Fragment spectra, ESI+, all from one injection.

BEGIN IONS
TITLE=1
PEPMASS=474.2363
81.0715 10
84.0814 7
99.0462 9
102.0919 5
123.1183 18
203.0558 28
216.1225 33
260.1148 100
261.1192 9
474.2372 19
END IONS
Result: Fragments with one fitting formula: 102.0919 C5H12NO+, 84.0814 C5H10N+. tR 187 s.

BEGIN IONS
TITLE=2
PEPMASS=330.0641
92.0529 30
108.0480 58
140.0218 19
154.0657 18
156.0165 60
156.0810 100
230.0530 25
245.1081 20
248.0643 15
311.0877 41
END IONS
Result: Fragments with one fitting formula: 156.0810 C11H10N+. tR 231 s.

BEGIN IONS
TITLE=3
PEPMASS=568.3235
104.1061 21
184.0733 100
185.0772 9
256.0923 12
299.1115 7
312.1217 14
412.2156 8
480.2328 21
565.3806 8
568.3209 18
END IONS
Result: C26H51NO10P+; most likely C26H50NO10P as [M+H]+. No structure assigned. Likely class: Glycerophospholipids. tR 296 s.
Candidates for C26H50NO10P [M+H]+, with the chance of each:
  CCCCCC(C=CC=CCCCCCCCC(=O)OC(COO)COP(=O)([O-])OCC[N+](C)(C)C)OO (in silico) 0.04
  CCCCCC=CC=CC(CCCCCCCC(=O)OC(COO)COP(=O)([O-])OCC[N+](C)(C)C)OO (in silico) 0.04
  CCCCCC(C=CC=CCCCCCCCC(=O)OCC(COP(=O)([O-])OCC[N+](C)(C)C)OO)OO (in silico) 0.03
  not listed 0.89
Peak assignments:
  104.1061 = C5H14NO+
  256.0923 = C8H19NO6P+
  299.1115 = C14H19O7+
  312.1217 = C18H18NO4+
  480.2328 = C21H39NO9P+ (loss of C5H12O)
  568.3209 = C26H51NO10P+ (precursor)

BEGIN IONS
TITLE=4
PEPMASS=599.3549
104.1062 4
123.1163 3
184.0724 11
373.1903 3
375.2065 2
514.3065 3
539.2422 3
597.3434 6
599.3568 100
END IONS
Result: Fragments with one fitting formula: 123.1163 C9H15+, 104.1062 C5H14NO+. Often a marker: 104.1062 (choline); isomers are possible. tR 297 s.

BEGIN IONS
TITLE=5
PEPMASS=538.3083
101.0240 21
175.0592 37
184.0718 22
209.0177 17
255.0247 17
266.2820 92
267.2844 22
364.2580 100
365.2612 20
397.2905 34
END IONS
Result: Tentative composition C25H49NO9P+. tR 402 s.
Peak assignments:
  175.0592 = C7H11O5+
  255.0247 = C7H12O8P+
  266.2820 = C18H36N+
  364.2580 = C18H39NO4P+ (loss of C7H10O5)
  397.2905 = C23H41O5+ (loss of C2H8NO4P)

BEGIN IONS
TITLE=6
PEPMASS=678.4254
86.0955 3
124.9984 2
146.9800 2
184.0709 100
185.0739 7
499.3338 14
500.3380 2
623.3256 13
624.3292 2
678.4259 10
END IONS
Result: Tentative composition C34H65NO10P+. tR 437 s.

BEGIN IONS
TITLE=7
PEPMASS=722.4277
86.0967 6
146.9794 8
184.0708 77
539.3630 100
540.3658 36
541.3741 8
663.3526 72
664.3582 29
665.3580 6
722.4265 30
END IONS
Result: Mass differences fit C3H9N to 663.3526. Fragments with one fitting formula: 86.0967 C5H12N+. tR 461 s.

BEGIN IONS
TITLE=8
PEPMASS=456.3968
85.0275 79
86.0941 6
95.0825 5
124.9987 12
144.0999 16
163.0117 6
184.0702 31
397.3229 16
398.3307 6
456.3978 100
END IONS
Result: Mass differences fit C3H9N to 397.3229. Fragments with one fitting formula: 85.0275 C4H5O2+. tR 489 s.

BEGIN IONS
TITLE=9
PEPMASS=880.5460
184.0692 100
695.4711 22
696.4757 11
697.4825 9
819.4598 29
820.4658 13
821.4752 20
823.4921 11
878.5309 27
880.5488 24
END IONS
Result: Mass differences fit C3H9N to 821.4752. tR 526 s.

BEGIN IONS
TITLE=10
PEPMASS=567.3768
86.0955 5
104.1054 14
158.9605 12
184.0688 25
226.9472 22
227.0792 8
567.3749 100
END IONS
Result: Fragments with one fitting formula: 104.1054 C5H14NO+, 86.0955 C5H12N+. Often a marker: 104.1054 (choline), 86.0955 (leucine or isoleucine immonium); isomers are possible. tR 529 s.

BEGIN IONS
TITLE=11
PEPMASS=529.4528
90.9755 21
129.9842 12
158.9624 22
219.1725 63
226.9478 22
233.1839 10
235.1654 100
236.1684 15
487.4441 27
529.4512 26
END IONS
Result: Mass differences fit C2H2O to 487.4441. Ranked ion formulas (unconfirmed): C30H61N2O5+ 0.15. tR 671 s.

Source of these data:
Species: Mus musculus
Instrument: impact
Preparation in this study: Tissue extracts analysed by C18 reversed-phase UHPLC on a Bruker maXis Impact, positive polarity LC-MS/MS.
Material: uterus
Method: C18 RP-UHPLC positive maXis Impact
Tags: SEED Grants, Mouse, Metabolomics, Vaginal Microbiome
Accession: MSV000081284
